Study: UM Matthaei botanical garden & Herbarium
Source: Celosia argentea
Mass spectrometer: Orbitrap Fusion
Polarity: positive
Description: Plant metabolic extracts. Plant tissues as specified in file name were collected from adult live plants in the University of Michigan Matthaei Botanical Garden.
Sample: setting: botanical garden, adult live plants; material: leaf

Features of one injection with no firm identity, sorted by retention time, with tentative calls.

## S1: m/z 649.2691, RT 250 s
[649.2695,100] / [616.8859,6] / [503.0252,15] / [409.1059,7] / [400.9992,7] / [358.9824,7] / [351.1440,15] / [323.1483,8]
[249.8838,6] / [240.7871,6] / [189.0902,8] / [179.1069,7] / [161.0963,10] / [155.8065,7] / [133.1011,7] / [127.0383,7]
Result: Best ion formula, uncertain: C27H46NaO16+. Another ion of the same compound would help confirm this.

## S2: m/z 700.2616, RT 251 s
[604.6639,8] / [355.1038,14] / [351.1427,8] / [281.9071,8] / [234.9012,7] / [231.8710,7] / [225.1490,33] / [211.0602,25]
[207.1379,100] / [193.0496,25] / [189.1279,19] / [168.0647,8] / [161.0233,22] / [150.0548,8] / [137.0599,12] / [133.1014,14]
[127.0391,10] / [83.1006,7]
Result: Small ions: 133.1014 C10H13+, 127.0391 C6H7O3+. No confident formula. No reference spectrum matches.

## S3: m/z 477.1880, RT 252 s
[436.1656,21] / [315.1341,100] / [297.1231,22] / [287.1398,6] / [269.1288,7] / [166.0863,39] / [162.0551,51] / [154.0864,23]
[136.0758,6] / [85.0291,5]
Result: Neutral losses: C6H10O5 to 315.1341. Small ions: 154.0864 C8H12NO2+, 136.0758 C8H10NO+, 85.0291 C4H5O2+. Candidate ion formulas, none certain: C23H29N2O9+, score 0.10. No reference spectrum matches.

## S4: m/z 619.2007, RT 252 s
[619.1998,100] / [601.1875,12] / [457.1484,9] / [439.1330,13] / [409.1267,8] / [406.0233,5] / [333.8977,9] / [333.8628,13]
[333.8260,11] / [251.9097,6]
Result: Best ion formula, uncertain: C28H36NaO14+.

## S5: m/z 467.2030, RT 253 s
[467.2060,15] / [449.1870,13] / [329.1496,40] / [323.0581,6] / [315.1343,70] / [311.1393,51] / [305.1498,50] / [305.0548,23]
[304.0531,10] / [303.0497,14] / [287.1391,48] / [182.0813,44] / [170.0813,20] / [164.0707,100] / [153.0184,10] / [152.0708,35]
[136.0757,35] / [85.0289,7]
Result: Neutral losses: C6H10O5 to 305.1498, C6H12O6 to 287.1391. Small ions: 152.0708 C8H10NO2+, 136.0757 C8H10NO+, 85.0289 C4H5O2+. No confident formula. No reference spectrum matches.

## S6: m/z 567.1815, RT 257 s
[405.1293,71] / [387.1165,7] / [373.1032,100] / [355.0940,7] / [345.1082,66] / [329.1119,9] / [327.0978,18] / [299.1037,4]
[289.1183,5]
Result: Neutral losses: C6H10O5 to 405.1293. Candidate ion formulas, none certain: C25H31N2O13+, score 0.53. Assuming C25H31N2O13+: fragment formulas: 405.1293 C19H21N2O8+, 373.1032 C18H17N2O7+, 355.0940 C18H15N2O6+, 345.1082 C17H17N2O6+, 327.0978 C17H15N2O5+, 299.1037 C16H15N2O4+, 289.1183 C15H17N2O4+. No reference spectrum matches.

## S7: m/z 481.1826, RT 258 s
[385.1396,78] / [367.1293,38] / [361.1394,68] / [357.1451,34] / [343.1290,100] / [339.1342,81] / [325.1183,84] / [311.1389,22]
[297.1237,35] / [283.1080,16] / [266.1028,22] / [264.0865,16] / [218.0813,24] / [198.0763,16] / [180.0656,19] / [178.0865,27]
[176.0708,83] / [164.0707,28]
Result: Probably not a sample metabolite as such: calcium adduct ion, CaC16H33N4O10+. (p = 0.59)

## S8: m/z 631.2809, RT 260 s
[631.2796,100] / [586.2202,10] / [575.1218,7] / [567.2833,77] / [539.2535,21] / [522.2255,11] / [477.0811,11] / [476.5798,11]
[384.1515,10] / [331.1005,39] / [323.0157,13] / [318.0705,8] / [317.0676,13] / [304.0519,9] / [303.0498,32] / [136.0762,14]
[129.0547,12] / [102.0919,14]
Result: Small ions: 136.0762 C8H10NO+, 129.0547 C6H9O3+, 102.0919 C5H12NO+. No confident formula. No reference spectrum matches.
